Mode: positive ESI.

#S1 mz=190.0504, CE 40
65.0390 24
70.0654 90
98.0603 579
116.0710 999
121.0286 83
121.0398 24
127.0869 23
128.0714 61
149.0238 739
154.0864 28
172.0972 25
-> Best ion formula, uncertain: C10H8NO3+. The spectrum may be mixed. Elutes at 9.9 min.

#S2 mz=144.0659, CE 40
57.9715 176
84.0816 209
98.0604 999 C5H8NO+
121.9658 214
126.0550 274 C6H8NO2+
144.0660 884 precursor
-> Ion C6H10NO3+, likely [M+H]+ of C6H9NO3; structure open. Elutes at 10.0 min.
Chance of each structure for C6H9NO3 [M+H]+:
  2-methyl-3-oxopyrrolidine-2-carboxylic acid, CC1(C(=O)O)NCCC1=O 0.05
  5-methyl-4-oxopyrrolidine-2-carboxylic acid, CC1NC(C(=O)O)CC1=O 0.05
  1-amino-2,2-dimethyl-3-oxocyclopropane-1-carboxylic acid, CC1(C)C(=O)C1(N)C(=O)O 0.03
  not listed 0.87

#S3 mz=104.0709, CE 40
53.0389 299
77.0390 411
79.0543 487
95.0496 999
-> Best ion formula, uncertain: C4H10NO2+. Some main peaks are unassigned, so the spectrum may be mixed. Elutes at 10.0 min.

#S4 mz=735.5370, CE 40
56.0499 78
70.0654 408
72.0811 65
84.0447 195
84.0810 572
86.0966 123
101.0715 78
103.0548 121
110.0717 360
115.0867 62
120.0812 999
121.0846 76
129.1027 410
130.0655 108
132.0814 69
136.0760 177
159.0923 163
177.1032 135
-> Fragments with one fitting formula: 159.0923 C10H11N2+, 136.0760 C8H10NO+, 132.0814 C9H10N+, 130.0655 C9H8N+, 129.1027 C6H13N2O+, 120.0812 C8H10N+, 115.0867 C5H11N2O+, 110.0717 C5H8N3+, 103.0548 C8H7+, 101.0715 C4H9N2O+, 86.0966 C5H12N+, 84.0810 C5H10N+, 84.0447 C4H6NO+, 72.0811 C4H10N+, 70.0654 C4H8N+, 56.0499 C3H6N+. Commonly read as 159.0923 (tryptophan immonium), 136.0760 (tyrosine immonium), 120.0812 (phenylalanine immonium), though other structures fit. The spectrum may be mixed. Elutes at 9.9 min.

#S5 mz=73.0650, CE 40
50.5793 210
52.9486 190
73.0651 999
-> The ion is C4H9O+. May be an in-source fragment. Elutes at 9.9 min.

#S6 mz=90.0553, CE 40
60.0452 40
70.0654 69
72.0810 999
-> Best ion formula, uncertain: C3H8NO2+. Some main peaks are unassigned, so the spectrum may be mixed. Elutes at 9.9 min.

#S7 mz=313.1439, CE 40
65.0389 21
91.0545 999 C7H7+
121.0651 61 C8H9O+
149.0237 367 C8H5O3+
165.1409 26
193.1343 75
-> Likely Benzyl butyl phthalate, CCCCOC(=O)c1ccccc1C(=O)OCc1ccccc1 or a close isomer (C19H20O4, [M+H]+). Likely class: Benzene and substituted derivatives. Elutes at 10.0 min.
Chance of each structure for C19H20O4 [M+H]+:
  Benzyl butyl phthalate, CCCCOC(=O)c1ccccc1C(=O)OCc1ccccc1 0.85
  not listed 0.15

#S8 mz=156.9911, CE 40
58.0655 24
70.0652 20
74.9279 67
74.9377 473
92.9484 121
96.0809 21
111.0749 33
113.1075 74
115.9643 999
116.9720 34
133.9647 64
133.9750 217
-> Likely inorganic or metal-containing ion. Elutes at 10.0 min.

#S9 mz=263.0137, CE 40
70.0650 77 C4H8N+
74.0240 32 C2H4NO2+
81.0334 37 C5H5O+
81.0698 51 C6H9+
84.0446 158 C4H6NO+
84.0808 104 C5H10N+
85.0478 76
87.0554 104 C3H7N2O+
88.0588 56
116.0708 47 C5H10NO2+
130.0862 30 C6H12NO2+
133.0611 288 C4H9N2O3+
134.0653 204
141.9937 244 C3H5NNaO2S+
144.0095 41 C3H7NNaO2S+
200.0755 33
246.0804 37
263.0137 999 precursor
-> Likely Cystine, NC(CSSCC(N)C(=O)O)C(=O)O (C6H12N2O4S2, [M+Na]+). Likely class: Carboxylic acids and derivatives. This ion alone may not settle the call. Elutes at 9.9 min.

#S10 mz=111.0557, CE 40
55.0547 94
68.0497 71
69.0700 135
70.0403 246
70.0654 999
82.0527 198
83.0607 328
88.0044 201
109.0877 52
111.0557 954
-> Ion C5H7N2O+, likely [M+H]+ of C5H6N2O; structure open. The spectrum may be mixed. Elutes at 9.9 min.

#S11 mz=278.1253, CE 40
121.0400 70 C6H5N2O+
146.0351 49 C7H4N3O+
149.0240 49 C8H5O3+
163.0619 999 C7H7N4O+
236.9382 34
278.1249 118 precursor
-> Likely Queuine, Nc1nc2[nH]cc(CNC3C=CC(O)C3O)c2c(=O)[nH]1 (C12H15N5O3, [M+H]+). Likely class: Pyrrolopyrimidines. Elutes at 10.0 min.
Chance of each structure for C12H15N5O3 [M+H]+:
  Queuine, Nc1nc2[nH]cc(CNC3C=CC(O)C3O)c2c(=O)[nH]1 0.83
  not listed 0.17

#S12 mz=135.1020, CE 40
51.6491 223
53.5280 220
73.0652 999 C4H9O+
89.0601 271 C4H9O2+
94.8750 224
118.8284 259
-> Tentatively 2-(2-Ethoxyethoxy)ethanol, CCOCCOCCO (C6H14O3, [M+H]+). Elutes at 10.0 min.
Chance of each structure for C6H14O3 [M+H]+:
  2-(2-Ethoxyethoxy)ethanol, CCOCCOCCO 0.60
  not listed 0.40

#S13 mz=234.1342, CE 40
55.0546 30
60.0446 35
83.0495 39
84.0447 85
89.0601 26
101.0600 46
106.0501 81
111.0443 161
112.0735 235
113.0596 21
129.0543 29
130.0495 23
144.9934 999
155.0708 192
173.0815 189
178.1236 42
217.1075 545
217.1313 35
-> The ion is C10H20NO5+. The spectrum may be mixed. Elutes at 9.9 min.

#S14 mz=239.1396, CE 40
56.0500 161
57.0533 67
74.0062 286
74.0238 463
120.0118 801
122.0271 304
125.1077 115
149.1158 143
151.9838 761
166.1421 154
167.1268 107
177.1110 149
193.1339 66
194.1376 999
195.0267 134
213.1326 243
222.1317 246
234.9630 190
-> Best ion formula, uncertain: C12H19N2O3+. The call may need more than this one scan. Some main peaks are unassigned, so the spectrum may be mixed. Elutes at 9.9 min.

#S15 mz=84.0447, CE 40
56.0499 286 C3H6N+
56.8080 19
63.3339 17
84.0446 999 precursor
-> The ion is C4H6NO+. This scan alone may not settle the call. Elutes at 10.0 min.
Chance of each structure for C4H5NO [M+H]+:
  allyl isocyanate, C=CCN=C=O 0.06
  3-methylideneazetidin-2-one, C=C1CNC1=O 0.04
  3-ethenylaziridin-2-one, C=CC1NC1=O 0.03
  not listed 0.87

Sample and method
Acquired on: Thermo Q Exactive HF-X Orbitrap
Preparation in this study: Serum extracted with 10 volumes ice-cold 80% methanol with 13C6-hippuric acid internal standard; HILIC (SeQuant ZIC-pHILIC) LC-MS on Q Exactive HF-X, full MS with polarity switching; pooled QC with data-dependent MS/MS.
Sample: method: positive ion data-dependent MS/MS; run type: pooled QC; material: Blood (serum); chromatography: HILIC; SeQuant ZIC- pHILIC (150 x 2.1mm,5um)
Study: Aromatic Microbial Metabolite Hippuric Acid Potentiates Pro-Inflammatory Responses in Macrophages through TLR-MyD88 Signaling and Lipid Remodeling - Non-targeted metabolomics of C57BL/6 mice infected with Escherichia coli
